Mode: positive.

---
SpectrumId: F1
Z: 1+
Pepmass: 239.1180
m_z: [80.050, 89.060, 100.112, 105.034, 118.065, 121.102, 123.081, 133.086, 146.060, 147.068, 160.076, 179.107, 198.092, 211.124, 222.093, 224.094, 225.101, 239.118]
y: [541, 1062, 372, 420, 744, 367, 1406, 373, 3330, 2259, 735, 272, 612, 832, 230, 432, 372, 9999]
C15H15N2O+; most likely C15H14N2O as [M+H]+. No structure assigned. This scan alone may not settle the call. (p = 0.86). It comes off at 483 s.
Candidates for C15H14N2O [M+H]+, with the chance of each: 1-methyl-3-(pyridin-4-ylmethyl)-3H-indol-2-one, CN1C(=O)C(Cc2ccncc2)c2ccccc21 (9%) | 1-methyl-3-(pyridin-3-ylmethyl)-3H-indol-2-one, CN1C(=O)C(Cc2cccnc2)c2ccccc21 (3%) | none of these (88%)
Peaks: m/z 80.050 C5H6N+ | m/z 105.034 C7H5O+ | m/z 118.065 C8H8N+ | m/z 146.060 C9H8NO+ | m/z 147.068 C9H9NO+• | m/z 160.076 C10H10NO+ | m/z 198.092 C13H12NO+ | m/z 211.124 C14H15N2+ | m/z 224.094 C14H12N2O+• | m/z 239.118 precursor

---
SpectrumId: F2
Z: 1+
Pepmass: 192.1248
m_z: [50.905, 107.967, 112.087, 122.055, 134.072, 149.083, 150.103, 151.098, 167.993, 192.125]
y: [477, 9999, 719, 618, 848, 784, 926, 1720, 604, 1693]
Composition C9H14N5+; not identified further. This scan alone may not settle the call. Much of the strong signal is not assigned to this ion. It comes off at 483 s.

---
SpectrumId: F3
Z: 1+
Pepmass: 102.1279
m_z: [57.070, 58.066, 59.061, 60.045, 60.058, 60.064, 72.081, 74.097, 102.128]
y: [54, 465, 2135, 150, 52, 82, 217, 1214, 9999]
Composition C6H16N+; not identified further. It comes off at 483 s.

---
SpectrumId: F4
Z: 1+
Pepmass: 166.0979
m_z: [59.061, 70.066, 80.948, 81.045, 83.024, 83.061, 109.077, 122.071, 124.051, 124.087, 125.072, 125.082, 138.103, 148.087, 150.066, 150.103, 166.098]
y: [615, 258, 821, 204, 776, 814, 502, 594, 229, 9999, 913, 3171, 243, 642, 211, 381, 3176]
C8H12N3O+; most likely C8H11N3O as [M+H]+. No structure assigned. (p = 0.88). It comes off at 487 s.
Candidates for C8H11N3O [M+H]+, with the chance of each: N-(2,5-dimethylpyrimidin-4-yl)acetamide, CC(=O)Nc1nc(C)ncc1C (in silico) (9%) | CC(=O)Nc1cnc(C)nc1C (in silico) (4%) | CC(=O)Nc1nc(C)cnc1C (in silico) (4%) | none of these (83%)
Peaks: m/z 59.061 C2H7N2+ | m/z 83.024 C3H3N2O+ | m/z 83.061 C4H7N2+ | m/z 109.077 C6H9N2+ | m/z 122.071 C6H8N3+ | m/z 124.087 C6H10N3+ | m/z 125.072 C6H9N2O+ | m/z 148.087 C8H10N3+ | m/z 166.098 precursor

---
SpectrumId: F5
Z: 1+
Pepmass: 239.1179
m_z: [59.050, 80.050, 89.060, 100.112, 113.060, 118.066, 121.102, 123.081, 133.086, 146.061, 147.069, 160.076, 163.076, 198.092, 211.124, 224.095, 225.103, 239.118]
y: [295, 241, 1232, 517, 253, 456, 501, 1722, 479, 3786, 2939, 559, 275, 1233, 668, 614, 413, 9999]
Composition C15H15N2O+; not identified further. This scan alone may not settle the call. (p = 0.94). It comes off at 488 s.
Peaks: m/z 59.050 C3H7O+ | m/z 80.050 C5H6N+ | m/z 118.066 C8H8N+ | m/z 146.061 C9H8NO+ | m/z 147.069 C9H9NO+• | m/z 160.076 C10H10NO+ | m/z 198.092 C13H12NO+ | m/z 211.124 C14H15N2+ | m/z 224.095 C14H12N2O+• | m/z 225.103 C14H13N2O+ | m/z 239.118 precursor

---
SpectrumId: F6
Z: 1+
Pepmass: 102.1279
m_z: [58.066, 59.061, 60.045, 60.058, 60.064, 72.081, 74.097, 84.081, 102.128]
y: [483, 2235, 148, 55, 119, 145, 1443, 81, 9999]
Composition C6H16N+; not identified further. It comes off at 488 s.

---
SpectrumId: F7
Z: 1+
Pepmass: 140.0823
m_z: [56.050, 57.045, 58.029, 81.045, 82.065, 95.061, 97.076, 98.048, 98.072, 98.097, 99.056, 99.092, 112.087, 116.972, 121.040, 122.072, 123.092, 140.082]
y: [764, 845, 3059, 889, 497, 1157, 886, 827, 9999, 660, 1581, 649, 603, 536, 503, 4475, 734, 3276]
C6H10N3O+; most likely C6H9N3O as [M+H]+. No structure assigned. (p = 0.84). It comes off at 489 s.
Peaks: m/z 56.050 C3H6N+ | m/z 57.045 C2H5N2+ | m/z 58.029 C2H4NO+ | m/z 81.045 C4H5N2+ | m/z 82.065 C5H8N+ | m/z 95.061 C5H7N2+ | m/z 97.076 C5H9N2+ | m/z 98.072 C4H8N3+ | m/z 99.056 C4H7N2O+ | m/z 112.087 C5H10N3+ | m/z 122.072 C6H8N3+ | m/z 140.082 precursor

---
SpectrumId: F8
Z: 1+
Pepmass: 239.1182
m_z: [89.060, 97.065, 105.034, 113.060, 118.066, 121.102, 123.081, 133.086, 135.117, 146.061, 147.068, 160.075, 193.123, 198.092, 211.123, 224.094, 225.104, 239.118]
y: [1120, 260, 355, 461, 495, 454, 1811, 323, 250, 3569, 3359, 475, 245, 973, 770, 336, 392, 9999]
C15H15N2O+; most likely C15H14N2O as [M+H]+. No structure assigned. This scan alone may not settle the call. (p = 0.86). It comes off at 493 s.
Candidates for C15H14N2O [M+H]+, with the chance of each: 1-methyl-3-(pyridin-4-ylmethyl)-3H-indol-2-one, CN1C(=O)C(Cc2ccncc2)c2ccccc21 (9%) | 1-methyl-3-(pyridin-3-ylmethyl)-3H-indol-2-one, CN1C(=O)C(Cc2cccnc2)c2ccccc21 (3%) | none of these (88%)
Peaks: m/z 97.065 C6H9O+ | m/z 105.034 C7H5O+ | m/z 118.066 C8H8N+ | m/z 146.061 C9H8NO+ | m/z 147.068 C9H9NO+• | m/z 160.075 C10H10NO+ | m/z 198.092 C13H12NO+ | m/z 211.123 C14H15N2+ | m/z 225.104 C14H13N2O+ | m/z 239.118 precursor

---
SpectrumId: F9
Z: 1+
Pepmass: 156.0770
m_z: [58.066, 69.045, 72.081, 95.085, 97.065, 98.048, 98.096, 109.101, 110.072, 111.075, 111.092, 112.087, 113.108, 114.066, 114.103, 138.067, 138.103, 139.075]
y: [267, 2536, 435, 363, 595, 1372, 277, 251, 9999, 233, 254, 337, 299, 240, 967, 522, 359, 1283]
[M+H]+ of C6H9N3O2, probably histidine, NC(Cc1c[nH]cn1)C(=O)O. (p = 0.78). It comes off at 495 s.
Candidates for C6H9N3O2 [M+H]+, with the chance of each: histidine, NC(Cc1c[nH]cn1)C(=O)O (78%) | none of these (22%)
Peaks: m/z 69.045 C3H5N2+ | m/z 72.081 C4H10N+ | m/z 110.072 C5H8N3+ histidine immonium | m/z 138.067 C6H8N3O+ | m/z 139.075 C6H9N3O+•

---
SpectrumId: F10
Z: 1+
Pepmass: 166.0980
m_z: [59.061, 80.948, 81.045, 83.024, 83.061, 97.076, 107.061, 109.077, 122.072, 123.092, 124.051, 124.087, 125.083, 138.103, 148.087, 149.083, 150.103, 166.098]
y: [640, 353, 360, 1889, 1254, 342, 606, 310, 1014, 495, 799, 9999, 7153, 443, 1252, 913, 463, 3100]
C8H12N3O+; most likely C8H11N3O as [M+H]+. No structure assigned. (p = 0.87). It comes off at 498 s.
Candidates for C8H11N3O [M+H]+, with the chance of each: N-(2,5-dimethylpyrimidin-4-yl)acetamide, CC(=O)Nc1nc(C)ncc1C (in silico) (9%) | CC(=O)Nc1cnc(C)nc1C (in silico) (4%) | CC(=O)Nc1nc(C)cnc1C (in silico) (4%) | none of these (83%)
Peaks: m/z 59.061 C2H7N2+ | m/z 83.024 C3H3N2O+ | m/z 83.061 C4H7N2+ | m/z 107.061 C6H7N2+ | m/z 122.072 C6H8N3+ | m/z 124.051 C5H6N3O+ | m/z 124.087 C6H10N3+ | m/z 138.103 C7H12N3+ | m/z 148.087 C8H10N3+ | m/z 166.098 precursor

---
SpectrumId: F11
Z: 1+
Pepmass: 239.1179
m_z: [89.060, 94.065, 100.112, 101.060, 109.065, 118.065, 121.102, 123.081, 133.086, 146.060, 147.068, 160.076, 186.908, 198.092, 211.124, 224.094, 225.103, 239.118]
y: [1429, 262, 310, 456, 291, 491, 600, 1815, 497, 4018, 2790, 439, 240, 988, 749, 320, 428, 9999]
Best ion formula, uncertain: C15H15N2O+. The call may need more than this one scan. (p = 0.84). It comes off at 499 s.
Peaks: m/z 94.065 C6H8N+ | m/z 109.065 C7H9O+ | m/z 118.065 C8H8N+ | m/z 146.060 C9H8NO+ | m/z 147.068 C9H9NO+• | m/z 160.076 C10H10NO+ | m/z 198.092 C13H12NO+ | m/z 211.124 C14H15N2+ | m/z 225.103 C14H13N2O+ | m/z 239.118 precursor

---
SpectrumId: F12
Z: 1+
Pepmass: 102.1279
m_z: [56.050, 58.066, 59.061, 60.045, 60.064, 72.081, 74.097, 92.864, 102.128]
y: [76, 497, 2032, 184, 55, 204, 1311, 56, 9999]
Composition C6H16N+; not identified further. It comes off at 499 s.

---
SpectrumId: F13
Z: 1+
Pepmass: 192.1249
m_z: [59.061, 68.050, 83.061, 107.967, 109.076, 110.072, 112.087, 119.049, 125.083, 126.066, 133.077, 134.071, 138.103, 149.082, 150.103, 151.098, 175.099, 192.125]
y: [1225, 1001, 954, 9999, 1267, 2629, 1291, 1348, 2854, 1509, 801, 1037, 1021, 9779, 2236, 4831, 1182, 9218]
Composition C9H14N5+; not identified further. (p = 0.98). It comes off at 500 s.
Peaks: m/z 59.061 C2H7N2+ | m/z 68.050 C4H6N+ | m/z 83.061 C4H7N2+ | m/z 109.076 C6H9N2+ | m/z 110.072 C5H8N3+ | m/z 112.087 C5H10N3+ | m/z 125.083 C5H9N4+ | m/z 133.077 C8H9N2+ | m/z 134.071 C7H8N3+ | m/z 138.103 C7H12N3+ | m/z 149.082 C7H9N4+ | m/z 150.103 C8H12N3+ | m/z 151.098 C7H11N4+ | m/z 175.099 C9H11N4+ | m/z 192.125 precursor

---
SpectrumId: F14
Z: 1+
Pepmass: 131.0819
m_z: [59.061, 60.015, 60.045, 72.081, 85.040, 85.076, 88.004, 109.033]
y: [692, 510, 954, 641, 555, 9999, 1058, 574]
C5H11N2O2+; most likely C5H10N2O2 as [M+H]+. No structure assigned. Likely class: Carboxylic acids and derivatives. (p = 0.84). It comes off at 501 s.
Candidates for C5H10N2O2 [M+H]+, with the chance of each: O=C(O)C1CCCNN1 (20%) | 1-amino-l-proline, NN1CCCC1C(=O)O (6%) | piperazine-2-carboxylic acid, O=C(O)C1CNCCN1 (5%) | none of these (69%)
Peaks: m/z 59.061 C2H7N2+ | m/z 60.045 C2H6NO+ | m/z 72.081 C4H10N+ | m/z 85.040 C3H5N2O+ | m/z 85.076 C4H9N2+

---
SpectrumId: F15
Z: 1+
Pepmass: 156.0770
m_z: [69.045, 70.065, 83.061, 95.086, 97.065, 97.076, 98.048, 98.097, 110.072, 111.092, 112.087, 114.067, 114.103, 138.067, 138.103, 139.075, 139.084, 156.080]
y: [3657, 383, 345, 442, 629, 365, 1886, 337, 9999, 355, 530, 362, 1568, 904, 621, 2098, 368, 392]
[M+H]+ of C6H9N3O2, probably histidine, NC(Cc1c[nH]cn1)C(=O)O. (p = 0.78). It comes off at 501 s.
Candidates for C6H9N3O2 [M+H]+, with the chance of each: histidine, NC(Cc1c[nH]cn1)C(=O)O (78%) | none of these (22%)
Peaks: m/z 69.045 C3H5N2+ | m/z 110.072 C5H8N3+ histidine immonium | m/z 112.087 C5H10N3+ | m/z 138.067 C6H8N3O+ | m/z 139.075 C6H9N3O+•

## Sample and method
Organism or sample type: Homo sapiens
Acquired on: Q Exactive
Treatment: no bleaching (control)
Method: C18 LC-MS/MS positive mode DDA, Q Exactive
Material: tooth crown (enamel and dentin)
Data set: phase 3 300 human teeth samples
Tags: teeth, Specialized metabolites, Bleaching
